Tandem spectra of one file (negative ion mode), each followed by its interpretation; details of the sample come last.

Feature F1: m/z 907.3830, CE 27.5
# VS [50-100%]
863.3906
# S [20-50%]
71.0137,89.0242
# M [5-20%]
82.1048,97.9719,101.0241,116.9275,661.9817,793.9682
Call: Fragments with one fitting formula: 101.0241 C4H5O3-, 89.0242 C3H5O3-, 71.0137 C3H3O2-.

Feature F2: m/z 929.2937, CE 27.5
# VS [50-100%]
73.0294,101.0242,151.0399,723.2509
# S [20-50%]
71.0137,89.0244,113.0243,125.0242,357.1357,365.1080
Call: Ion formula probably C41H53O24-.
Peak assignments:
- 71.0137 = C3H3O2-
- 73.0294 = C3H5O2-
- 89.0244 = C3H5O3-
- 101.0242 = C4H5O3-
- 113.0243 = C5H5O3-
- 125.0242 = C6H5O3-
- 151.0399 = C8H7O3-
- 357.1357 = C20H21O6-
- 723.2509 = C34H43O17-
Structure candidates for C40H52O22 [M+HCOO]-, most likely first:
- CC12COC(c3cc4c(c(OC5OC(COC6OC(CO)C(O)C(O)C6O)C(O)C(O)C5OC5OC(CO)C(O)C(O)C5O)c3)OCO4)C1(C)COC2c1ccc2c(c1)OCO2: 0.15
- something else: 0.85

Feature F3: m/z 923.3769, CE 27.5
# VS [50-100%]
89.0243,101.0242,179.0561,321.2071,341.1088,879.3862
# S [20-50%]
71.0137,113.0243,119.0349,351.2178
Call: Mass differences fit CO2 to 879.3862. Fragments with one fitting formula: 113.0243 C5H5O3-, 101.0242 C4H5O3-, 89.0243 C3H5O3-, 71.0137 C3H3O2-.

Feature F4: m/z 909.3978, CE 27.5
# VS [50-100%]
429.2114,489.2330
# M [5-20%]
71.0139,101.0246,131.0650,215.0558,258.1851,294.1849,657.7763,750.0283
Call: Fragments with one fitting formula: 101.0246 C4H5O3-, 71.0139 C3H3O2-.

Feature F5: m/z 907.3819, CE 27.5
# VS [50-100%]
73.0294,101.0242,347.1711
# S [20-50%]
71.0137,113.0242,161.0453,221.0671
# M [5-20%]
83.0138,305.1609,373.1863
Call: C41H63O22-; most likely C40H62O20 as [M+HCOO]-. No structure assigned.
Peak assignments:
- 71.0137 = C3H3O2-
- 73.0294 = C3H5O2-
- 83.0138 = C4H3O2-
- 101.0242 = C4H5O3-
- 113.0242 = C5H5O3-
- 161.0453 = C6H9O5-
- 221.0671 = C8H13O7-
- 305.1609 = C14H25O7-
- 347.1711 = C16H27O8-
- 373.1863 = C18H29O8-

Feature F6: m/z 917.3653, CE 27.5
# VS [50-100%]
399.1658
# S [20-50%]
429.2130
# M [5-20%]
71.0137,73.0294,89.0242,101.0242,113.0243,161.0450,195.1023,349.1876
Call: Ion formula probably C42H61O22-.
Peak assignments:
- 71.0137 = C3H3O2-
- 73.0294 = C3H5O2-
- 89.0242 = C3H5O3-
- 101.0242 = C4H5O3-
- 113.0243 = C5H5O3-
- 161.0450 = C6H9O5-
- 195.1023 = C11H15O3-
- 349.1876 = C16H29O8-
- 399.1658 = C19H27O9-
- 429.2130 = C21H33O9-

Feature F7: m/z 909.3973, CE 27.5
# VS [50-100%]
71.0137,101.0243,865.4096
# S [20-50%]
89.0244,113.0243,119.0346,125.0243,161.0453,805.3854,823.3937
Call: C41H65O22-; most likely C41H66O22 as [M-H]-. No structure assigned.
Peak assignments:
- 71.0137 = C3H3O2-
- 89.0244 = C3H5O3-
- 101.0243 = C4H5O3-
- 113.0243 = C5H5O3-
- 119.0346 = C4H7O4-
- 125.0243 = C6H5O3-
- 161.0453 = C6H9O5-
- 805.3854 = C38H61O18-
- 865.4096 = C40H65O20-

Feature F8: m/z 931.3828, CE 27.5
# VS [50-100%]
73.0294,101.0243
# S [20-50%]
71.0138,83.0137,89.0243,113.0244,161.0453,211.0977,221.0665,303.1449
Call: Ion formula probably C43H63O22-.
Peak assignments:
- 71.0138 = C3H3O2-
- 73.0294 = C3H5O2-
- 83.0137 = C4H3O2-
- 89.0243 = C3H5O3-
- 101.0243 = C4H5O3-
- 113.0244 = C5H5O3-
- 161.0453 = C6H9O5-
- 211.0977 = C11H15O4-
- 221.0665 = C8H13O7-
- 303.1449 = C14H23O7-

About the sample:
Species named by the depositors: Selaginella moellendorffii
Acquired on: Q Exactive
Data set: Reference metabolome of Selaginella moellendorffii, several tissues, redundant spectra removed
